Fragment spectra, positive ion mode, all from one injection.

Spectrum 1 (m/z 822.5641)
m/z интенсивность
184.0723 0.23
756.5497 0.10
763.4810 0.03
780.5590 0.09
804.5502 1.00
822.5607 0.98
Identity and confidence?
Likely the lipid PC 38:6;O (C46H80NO9P, [M+H]+). Retention time: 4.5 min.
Peaks: 822.5607 C46H81NO9P+ precursor; 804.5502 C46H79NO8P+; 756.5497 C42H79NO8P+; 184.0723 C5H15NO4P+

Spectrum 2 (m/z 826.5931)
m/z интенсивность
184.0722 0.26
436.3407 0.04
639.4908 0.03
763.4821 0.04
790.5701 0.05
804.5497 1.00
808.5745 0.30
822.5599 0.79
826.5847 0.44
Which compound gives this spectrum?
Tentative composition C46H85NO9P+. Some main peaks are unassigned, so the spectrum may be mixed. Retention time: 4.5 min.

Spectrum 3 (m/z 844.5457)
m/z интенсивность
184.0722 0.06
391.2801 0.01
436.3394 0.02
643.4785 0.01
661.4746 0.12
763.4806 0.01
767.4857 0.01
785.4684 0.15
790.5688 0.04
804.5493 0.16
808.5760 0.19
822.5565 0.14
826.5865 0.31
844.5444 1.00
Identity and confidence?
Tentative composition C46H80NNaO9P+. Another ion of the same compound would help confirm this. Retention time: 4.5 min.

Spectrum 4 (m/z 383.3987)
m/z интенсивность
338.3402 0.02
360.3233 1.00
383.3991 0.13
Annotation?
Tentative composition C24H51N2O+. This scan alone may not settle the call. Some main peaks are unassigned, so the spectrum may be mixed. Retention time: 4.5 min.

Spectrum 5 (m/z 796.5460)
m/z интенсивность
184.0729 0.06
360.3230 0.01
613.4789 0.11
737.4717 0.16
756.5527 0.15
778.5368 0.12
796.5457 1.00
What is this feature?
Tentatively the lipid PC 34:2;O (C42H80NO9P, [M+Na]+). Another ion of the same compound would help confirm this. Retention time: 4.5 min.
Peaks: 796.5457 C42H80NNaO9P+ precursor; 778.5368 C42H78NNaO8P+; 737.4717 C39H71NaO9P+

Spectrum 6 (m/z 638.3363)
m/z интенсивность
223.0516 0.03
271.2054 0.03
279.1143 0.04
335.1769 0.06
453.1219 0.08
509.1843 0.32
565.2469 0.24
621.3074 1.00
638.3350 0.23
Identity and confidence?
Tentative composition C33H54NO7P2+. Retention time: 4.6 min.
Chance of each structure for C33H50O7P2 [M+NH4]+: 0.39 CC(C)(C)c1ccc(OP2OCC3(CO2)COP(=O)(Oc2ccc(C(C)(C)C)cc2C(C)(C)C)OC3)c(C(C)(C)C)c1; 0.61 something else
Peaks: 638.3350 C33H54NO7P2+ precursor; 621.3074 C33H51O7P2+; 565.2469 C29H43O7P2+; 509.1843 C25H35O7P2+; 453.1219 C21H27O7P2+

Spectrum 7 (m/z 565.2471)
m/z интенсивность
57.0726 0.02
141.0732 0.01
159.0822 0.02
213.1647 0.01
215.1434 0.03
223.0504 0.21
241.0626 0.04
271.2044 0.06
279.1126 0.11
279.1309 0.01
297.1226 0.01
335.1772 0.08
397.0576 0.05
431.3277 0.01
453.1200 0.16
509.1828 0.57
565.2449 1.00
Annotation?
Tentative composition C29H43O7P2+. Retention time: 4.7 min.
Peaks: 565.2449 C29H43O7P2+ precursor; 509.1828 C25H35O7P2+; 453.1200 C21H27O7P2+; 397.0576 C17H19O7P2+; 271.2044 C19H27O+; 215.1434 C15H19O+

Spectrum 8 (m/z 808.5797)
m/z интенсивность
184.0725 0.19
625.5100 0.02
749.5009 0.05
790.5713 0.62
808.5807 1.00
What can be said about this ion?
C46H83NO8P+; most likely C46H82NO8P as [M+H]+. No structure assigned. This scan alone may not settle the call. Retention time: 5.1 min.
Peaks: 808.5807 C46H83NO8P+ precursor; 790.5713 C46H81NO7P+; 184.0725 C5H15NO4P+

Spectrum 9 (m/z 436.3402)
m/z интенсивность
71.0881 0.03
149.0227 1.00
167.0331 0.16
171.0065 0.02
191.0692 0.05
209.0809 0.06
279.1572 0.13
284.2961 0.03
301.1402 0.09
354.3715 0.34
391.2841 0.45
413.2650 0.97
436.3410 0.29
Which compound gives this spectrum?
C26H46NO4+; most likely C26H42O4 as [M+NH4]+. No structure assigned. This scan alone may not settle the call. Retention time: 5.1 min.
Peaks: 436.3410 C26H46NO4+ precursor; 391.2841 C24H39O4+; 279.1572 C16H23O4+; 209.0809 C11H13O4+; 191.0692 C11H11O3+; 167.0331 C8H7O4+; 149.0227 C8H5O3+

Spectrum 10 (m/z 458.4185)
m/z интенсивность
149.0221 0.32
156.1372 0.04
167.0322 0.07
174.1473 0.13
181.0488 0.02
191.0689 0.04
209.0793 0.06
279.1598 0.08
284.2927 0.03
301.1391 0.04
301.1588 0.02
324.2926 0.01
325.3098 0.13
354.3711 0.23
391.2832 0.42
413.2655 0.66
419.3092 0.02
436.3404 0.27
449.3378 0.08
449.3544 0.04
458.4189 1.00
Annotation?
Composition C27H56NO4+; not identified further. This scan alone may not settle the call. Retention time: 5.1 min.

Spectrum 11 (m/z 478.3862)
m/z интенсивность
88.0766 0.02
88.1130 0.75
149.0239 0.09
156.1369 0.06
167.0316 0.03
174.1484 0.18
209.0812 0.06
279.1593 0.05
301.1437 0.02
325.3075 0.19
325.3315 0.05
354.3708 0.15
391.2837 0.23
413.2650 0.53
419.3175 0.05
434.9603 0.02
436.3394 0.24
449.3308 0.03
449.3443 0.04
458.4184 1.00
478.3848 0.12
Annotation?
Composition C29H52NO4+; not identified further. This scan alone may not settle the call. Retention time: 5.1 min.
Peaks: 478.3848 C29H52NO4+ precursor; 436.3394 C26H46NO4+; 419.3175 C26H43O4+; 391.2837 C24H39O4+; 354.3708 C23H48NO+; 325.3075 C21H41O2+; 279.1593 C16H23O4+; 209.0812 C11H13O4+; 174.1484 C9H20NO2+; 156.1369 C9H18NO+; 149.0239 C8H5O3+; 88.1130 C5H14N+

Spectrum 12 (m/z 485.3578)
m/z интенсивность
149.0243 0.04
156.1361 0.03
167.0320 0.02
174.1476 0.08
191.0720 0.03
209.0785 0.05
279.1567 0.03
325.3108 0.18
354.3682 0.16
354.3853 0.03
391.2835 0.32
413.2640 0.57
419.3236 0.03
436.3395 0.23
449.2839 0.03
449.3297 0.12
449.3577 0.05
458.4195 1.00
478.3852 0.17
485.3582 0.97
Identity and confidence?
Tentative composition C29H50NaO4+. Another ion of the same compound would help confirm this. Retention time: 5.1 min.

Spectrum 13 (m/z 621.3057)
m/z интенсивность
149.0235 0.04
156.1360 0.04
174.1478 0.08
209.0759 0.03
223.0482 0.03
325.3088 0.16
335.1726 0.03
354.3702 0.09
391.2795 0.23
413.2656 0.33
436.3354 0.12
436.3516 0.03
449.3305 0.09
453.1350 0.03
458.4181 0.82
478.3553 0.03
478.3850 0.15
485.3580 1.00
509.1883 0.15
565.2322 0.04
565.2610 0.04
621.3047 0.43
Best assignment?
Tentative composition C33H51O7P2+. This scan alone may not settle the call. Retention time: 5.1 min.

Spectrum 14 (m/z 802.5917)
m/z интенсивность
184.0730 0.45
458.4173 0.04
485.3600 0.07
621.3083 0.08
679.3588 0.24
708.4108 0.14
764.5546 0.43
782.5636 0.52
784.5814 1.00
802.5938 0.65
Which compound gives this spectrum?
Tentatively the lipid PC 36:2;O (C44H84NO9P, [M+H]+). Retention time: 5.1 min.
Peaks: 802.5938 C44H85NO9P+ precursor; 784.5814 C44H83NO8P+; 485.3600 C24H54O7P+; 458.4173 C27H56NO4+; 184.0730 C5H15NO4P+

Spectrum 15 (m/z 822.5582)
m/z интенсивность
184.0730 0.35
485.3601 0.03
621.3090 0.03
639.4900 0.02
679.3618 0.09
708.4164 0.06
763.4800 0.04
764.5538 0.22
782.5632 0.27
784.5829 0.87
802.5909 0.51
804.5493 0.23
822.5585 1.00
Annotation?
Tentative composition C46H81NO9P+. This scan alone may not settle the call. Retention time: 5.1 min.

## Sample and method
Organism or sample type: Homo sapiens
Material: plasma
Study: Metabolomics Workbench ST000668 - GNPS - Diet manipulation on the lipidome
